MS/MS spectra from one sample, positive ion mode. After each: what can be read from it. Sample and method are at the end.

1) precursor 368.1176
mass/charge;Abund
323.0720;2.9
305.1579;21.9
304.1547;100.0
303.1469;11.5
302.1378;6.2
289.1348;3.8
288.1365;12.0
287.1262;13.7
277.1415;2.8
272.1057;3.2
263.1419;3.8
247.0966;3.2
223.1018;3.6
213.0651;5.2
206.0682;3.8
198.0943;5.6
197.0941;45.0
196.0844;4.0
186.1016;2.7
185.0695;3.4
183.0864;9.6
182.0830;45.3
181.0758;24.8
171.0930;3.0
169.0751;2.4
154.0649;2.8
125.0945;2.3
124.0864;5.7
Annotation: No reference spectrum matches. No formula scored well. Retention 181 s.

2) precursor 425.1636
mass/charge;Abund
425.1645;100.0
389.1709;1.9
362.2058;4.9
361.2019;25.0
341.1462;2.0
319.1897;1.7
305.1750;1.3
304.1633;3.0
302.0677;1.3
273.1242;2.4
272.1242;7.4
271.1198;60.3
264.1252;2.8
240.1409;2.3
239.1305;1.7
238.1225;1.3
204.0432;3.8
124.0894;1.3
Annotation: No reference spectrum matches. Tentative formulas, best first: C22H25N4O3S+ 0.28. Retention 185 s.

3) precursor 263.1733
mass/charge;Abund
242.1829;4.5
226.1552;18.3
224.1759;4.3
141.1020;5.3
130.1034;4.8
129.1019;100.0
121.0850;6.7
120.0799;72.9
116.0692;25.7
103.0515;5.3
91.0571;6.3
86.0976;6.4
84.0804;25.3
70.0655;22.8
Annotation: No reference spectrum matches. Tentative formulas, best first: C15H23N2O2+ 0.35. Small ions: 120.0799 C8H10N+, 116.0692 C5H10NO2+, 84.0804 C5H10N+, 70.0655 C4H8N+. Possible markers: 120.0799 (phenylalanine immonium), 84.0804 (lysine or pipecolate immonium), 70.0655 (proline immonium). Retention 186 s.

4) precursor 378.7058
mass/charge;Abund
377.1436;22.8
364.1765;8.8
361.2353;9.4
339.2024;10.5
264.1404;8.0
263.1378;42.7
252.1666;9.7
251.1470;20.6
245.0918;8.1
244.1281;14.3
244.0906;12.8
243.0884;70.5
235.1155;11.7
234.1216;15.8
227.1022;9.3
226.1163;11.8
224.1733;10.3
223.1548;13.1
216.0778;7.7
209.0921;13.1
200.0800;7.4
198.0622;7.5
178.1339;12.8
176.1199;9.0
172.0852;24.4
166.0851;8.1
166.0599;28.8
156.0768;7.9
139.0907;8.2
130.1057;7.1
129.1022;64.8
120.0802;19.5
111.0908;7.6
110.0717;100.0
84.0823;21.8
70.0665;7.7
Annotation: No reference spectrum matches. No formula scored well. Small ions: 120.0802 C8H10N+, 111.0908 C6H11N2+. Possible markers: 120.0802 (phenylalanine immonium). Retention 195 s.

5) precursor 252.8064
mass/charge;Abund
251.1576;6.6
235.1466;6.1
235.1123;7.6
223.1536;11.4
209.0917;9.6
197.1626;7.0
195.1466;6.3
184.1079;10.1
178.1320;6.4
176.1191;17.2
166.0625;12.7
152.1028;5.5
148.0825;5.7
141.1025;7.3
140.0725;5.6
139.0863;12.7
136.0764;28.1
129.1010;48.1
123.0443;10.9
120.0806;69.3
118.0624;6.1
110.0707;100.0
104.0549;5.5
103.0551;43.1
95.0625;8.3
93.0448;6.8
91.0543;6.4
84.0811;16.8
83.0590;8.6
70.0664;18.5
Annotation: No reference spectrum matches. No formula scored well. Retention 198 s.

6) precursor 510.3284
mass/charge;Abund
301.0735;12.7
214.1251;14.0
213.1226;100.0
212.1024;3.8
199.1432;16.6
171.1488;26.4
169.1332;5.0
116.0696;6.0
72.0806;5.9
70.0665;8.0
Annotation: Likely CC(C)C(N)C(=O)NC(C(=O)NC(C(=O)N1CCCC1C(=O)N1CCCC1C(=O)O)C(C)C)C(C)C or a close isomer (C25H43N5O6, [M+H]+). Likely class: Polypeptides. Retention 204 s.
Annotated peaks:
- m/z 213.1226 C10H17N2O3+
- m/z 199.1432 C10H19N2O2+
- m/z 171.1488 C9H19N2O+
- m/z 169.1332 C9H17N2O+
- m/z 116.0696 C5H10NO2+
- m/z 72.0806 C4H10N+
Ranked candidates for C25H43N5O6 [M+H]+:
- CC(C)C(N)C(=O)NC(C(=O)NC(C(=O)N1CCCC1C(=O)N1CCCC1C(=O)O)C(C)C)C(C)C, p=0.76
- none of these, p=0.24

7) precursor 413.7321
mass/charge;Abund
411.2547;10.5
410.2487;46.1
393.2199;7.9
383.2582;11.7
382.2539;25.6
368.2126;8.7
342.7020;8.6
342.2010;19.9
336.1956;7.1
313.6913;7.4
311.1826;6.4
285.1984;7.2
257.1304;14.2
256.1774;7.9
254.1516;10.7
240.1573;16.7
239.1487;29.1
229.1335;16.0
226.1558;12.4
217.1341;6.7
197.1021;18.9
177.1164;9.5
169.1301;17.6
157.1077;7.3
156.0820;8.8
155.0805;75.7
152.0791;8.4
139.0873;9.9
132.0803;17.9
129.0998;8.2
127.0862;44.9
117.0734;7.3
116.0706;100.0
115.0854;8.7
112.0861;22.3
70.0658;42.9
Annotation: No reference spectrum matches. No formula scored well. Small ions: 132.0803 C9H10N+, 116.0706 C5H10NO2+, 115.0854 C5H11N2O+, 112.0861 C5H10N3+, 70.0658 C4H8N+. Possible markers: 70.0658 (proline immonium). Retention 220 s.

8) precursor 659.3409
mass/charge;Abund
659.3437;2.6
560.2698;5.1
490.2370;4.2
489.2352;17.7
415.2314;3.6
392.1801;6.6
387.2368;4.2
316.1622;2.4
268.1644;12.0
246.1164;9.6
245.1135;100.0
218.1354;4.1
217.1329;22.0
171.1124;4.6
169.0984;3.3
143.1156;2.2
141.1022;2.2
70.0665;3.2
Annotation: Likely CC(NC(=O)C(N)C(C)C)C(=O)N1CCCC1C(=O)NC(Cc1ccccc1)C(=O)N1CCCC1C(=O)NC(CCC(=O)O)C(=O)O or a close isomer (C32H46N6O9, [M+H]+). Retention 223 s.
Annotated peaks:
- m/z 659.3437 C32H47N6O9+ precursor
- m/z 560.2698 C27H38N5O8+ (loss of C5H9NO)
- m/z 392.1801 C19H26N3O6+
- m/z 268.1644 C13H22N3O3+
- m/z 217.1329 C13H17N2O+
- m/z 171.1124 C8H15N2O2+
Ranked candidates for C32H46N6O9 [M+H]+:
- CC(NC(=O)C(N)C(C)C)C(=O)N1CCCC1C(=O)NC(Cc1ccccc1)C(=O)N1CCCC1C(=O)NC(CCC(=O)O)C(=O)O, p=0.80
- none of these, p=0.20

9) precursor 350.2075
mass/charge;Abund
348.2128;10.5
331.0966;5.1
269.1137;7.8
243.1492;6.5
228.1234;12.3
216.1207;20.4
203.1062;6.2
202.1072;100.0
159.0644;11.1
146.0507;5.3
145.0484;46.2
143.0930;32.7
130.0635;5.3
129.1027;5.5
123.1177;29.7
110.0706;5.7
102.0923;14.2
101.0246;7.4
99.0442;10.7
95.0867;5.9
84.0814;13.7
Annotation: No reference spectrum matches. Tentative formulas, best first: C18H28N3O4+ 0.25. Small ions: 129.1027 C6H13N2O+, 99.0442 C5H7O2+, 84.0814 C5H10N+. Retention 225 s.

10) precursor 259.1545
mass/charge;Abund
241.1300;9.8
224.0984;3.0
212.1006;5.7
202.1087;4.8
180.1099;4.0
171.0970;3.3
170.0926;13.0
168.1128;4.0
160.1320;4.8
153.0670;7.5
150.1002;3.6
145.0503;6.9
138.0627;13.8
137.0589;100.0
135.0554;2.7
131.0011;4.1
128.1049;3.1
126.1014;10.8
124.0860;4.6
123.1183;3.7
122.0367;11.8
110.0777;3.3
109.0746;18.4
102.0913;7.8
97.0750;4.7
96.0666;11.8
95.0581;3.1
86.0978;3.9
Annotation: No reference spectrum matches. Tentative formulas, best first: C14H19N4O+ 0.21. Retention 238 s.

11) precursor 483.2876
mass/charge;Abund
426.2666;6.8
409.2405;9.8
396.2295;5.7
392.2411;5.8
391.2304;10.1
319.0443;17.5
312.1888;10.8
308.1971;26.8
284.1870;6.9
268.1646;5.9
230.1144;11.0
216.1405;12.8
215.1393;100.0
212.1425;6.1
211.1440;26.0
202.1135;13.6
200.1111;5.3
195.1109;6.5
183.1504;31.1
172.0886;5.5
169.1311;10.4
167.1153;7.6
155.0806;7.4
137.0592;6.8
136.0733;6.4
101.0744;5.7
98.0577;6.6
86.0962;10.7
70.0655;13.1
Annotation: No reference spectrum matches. No formula scored well. Small ions: 86.0962 C5H12N+, 70.0655 C4H8N+. Retention 239 s.

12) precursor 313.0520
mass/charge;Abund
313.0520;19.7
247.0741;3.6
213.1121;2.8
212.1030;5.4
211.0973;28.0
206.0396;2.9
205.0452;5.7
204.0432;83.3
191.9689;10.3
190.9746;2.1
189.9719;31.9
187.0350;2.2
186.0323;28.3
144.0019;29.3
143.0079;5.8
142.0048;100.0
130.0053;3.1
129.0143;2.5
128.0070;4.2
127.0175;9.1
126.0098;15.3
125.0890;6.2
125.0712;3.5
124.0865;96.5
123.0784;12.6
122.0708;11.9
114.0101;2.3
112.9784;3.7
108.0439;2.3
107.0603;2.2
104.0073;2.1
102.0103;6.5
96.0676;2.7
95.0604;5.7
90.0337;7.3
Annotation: Tentatively Cc1cc(C)nc(NS(=O)(=O)c2ccc(N)c(Cl)c2)n1 (C12H13ClN4O2S, [M+H]+). Retention 253 s.
Annotated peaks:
- m/z 313.0520 C12H14ClN4O2S+ precursor
- m/z 211.0973 C12H11N4+
- m/z 204.0432 C11H9ClN2+•
- m/z 189.9719 C6H5ClNO2S+
- m/z 142.0048 C6H5ClNO+
- m/z 126.0098 C6H5ClN+
- m/z 124.0865 C6H10N3+
- m/z 123.0784 C6H9N3+•
- m/z 122.0708 C6H8N3+
- m/z 102.0103 C4H5ClN+
- m/z 95.0604 C5H7N2+
- m/z 90.0337 C6H4N+
Ranked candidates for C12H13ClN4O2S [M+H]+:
- Cc1cc(C)nc(NS(=O)(=O)c2ccc(N)c(Cl)c2)n1, p=0.65
- Cc1cc(C)nc(NS(=O)(=O)c2ccc(N)cc2Cl)n1, p=0.05
- none of these, p=0.30

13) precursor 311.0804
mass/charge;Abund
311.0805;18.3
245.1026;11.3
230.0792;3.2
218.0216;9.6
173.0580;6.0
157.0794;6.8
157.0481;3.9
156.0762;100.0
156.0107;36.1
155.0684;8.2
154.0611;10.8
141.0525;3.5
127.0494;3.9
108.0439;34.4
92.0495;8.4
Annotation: [M+H]+ of C12H14N4O4S, probably Sulfadimethoxine, COc1cc(NS(=O)(=O)c2ccc(N)cc2)nc(OC)n1. Retention 261 s.
Annotated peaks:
- m/z 311.0805 C12H15N4O4S+ precursor
- m/z 245.1026 C12H13N4O2+ (loss of H2O2S)
- m/z 218.0216 C6H8N3O4S+ (piece *S(=O)(=O)Nc1cc(OC)nc(OC)n1)
- m/z 156.0762 C6H10N3O2+ (piece *Nc1cc(OC)nc(OC)n1)
- m/z 156.0107 C6H6NO2S+ (piece *S(=O)(=O)c1ccc(N)cc1)
- m/z 154.0611 C6H8N3O2+ (piece *Nc1cc(OC)nc(OC)n1)
- m/z 108.0439 C6H6NO+
- m/z 92.0495 C6H6N+ (piece *c1ccc(N)cc1)
Ranked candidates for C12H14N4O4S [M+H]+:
- Sulfadimethoxine, COc1cc(NS(=O)(=O)c2ccc(N)cc2)nc(OC)n1, p=0.79
- sulphamoprine, COc1cc(OC)nc(NS(=O)(=O)c2ccc(N)cc2)n1, p=0.09
- Sulfadoxine, COc1ncnc(NS(=O)(=O)c2ccc(N)cc2)c1OC, p=0.05
- none of these, p=0.07

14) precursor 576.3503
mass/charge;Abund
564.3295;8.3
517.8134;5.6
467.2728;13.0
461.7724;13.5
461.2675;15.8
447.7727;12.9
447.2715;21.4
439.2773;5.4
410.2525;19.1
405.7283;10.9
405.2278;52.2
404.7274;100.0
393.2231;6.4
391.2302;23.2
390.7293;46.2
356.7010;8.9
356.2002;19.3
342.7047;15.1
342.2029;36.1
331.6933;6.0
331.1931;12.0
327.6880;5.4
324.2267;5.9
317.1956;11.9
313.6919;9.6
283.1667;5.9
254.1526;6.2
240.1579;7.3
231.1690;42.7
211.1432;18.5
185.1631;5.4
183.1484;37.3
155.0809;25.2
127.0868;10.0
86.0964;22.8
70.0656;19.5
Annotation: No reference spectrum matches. No formula scored well. Small ions: 127.0868 C6H11N2O+, 86.0964 C5H12N+, 70.0656 C4H8N+. Possible markers: 86.0964 (leucine or isoleucine immonium), 70.0656 (proline immonium). Retention 276 s.

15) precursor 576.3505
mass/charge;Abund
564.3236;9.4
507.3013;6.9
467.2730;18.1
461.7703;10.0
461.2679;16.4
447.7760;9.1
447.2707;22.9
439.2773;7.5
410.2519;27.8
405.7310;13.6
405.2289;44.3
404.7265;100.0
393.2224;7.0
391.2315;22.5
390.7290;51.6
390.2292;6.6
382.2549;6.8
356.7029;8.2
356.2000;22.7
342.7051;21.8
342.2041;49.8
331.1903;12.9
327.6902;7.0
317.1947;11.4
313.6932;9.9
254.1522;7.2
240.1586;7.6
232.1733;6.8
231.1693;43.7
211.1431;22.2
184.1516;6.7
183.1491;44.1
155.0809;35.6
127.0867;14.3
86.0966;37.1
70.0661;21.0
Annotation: Ion formula probably C28H46N7O6+. The call may need more than this one scan. Retention 277 s.
Annotated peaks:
- m/z 467.2730 C25H35N6O3+
- m/z 393.2224 C18H29N6O4+
- m/z 331.1903 C20H27O4+
- m/z 254.1522 C17H20NO+
- m/z 240.1586 C13H22NO3+
- m/z 231.1693 C11H23N2O3+
- m/z 211.1431 C11H19N2O2+
- m/z 183.1491 C10H19N2O+
- m/z 155.0809 C7H11N2O2+
- m/z 127.0867 C6H11N2O+
- m/z 86.0966 C5H12N+

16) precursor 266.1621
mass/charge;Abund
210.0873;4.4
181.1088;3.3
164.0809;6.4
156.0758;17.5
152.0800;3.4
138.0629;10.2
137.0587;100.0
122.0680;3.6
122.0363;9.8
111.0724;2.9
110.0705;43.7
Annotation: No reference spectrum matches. Tentative formulas, best first: C12H20N5O2+ 0.14. Small ions: 156.0758 C6H10N3O2+. Retention 277 s.

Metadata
Mass spectrometer: maXis
Sample: method: C18 reverse phase UHPLC, maXis Impact HD, ESI positive, LC-MS/MS; run type: blank
Title: GFOP - Food - Italy - Italy plate1
Repository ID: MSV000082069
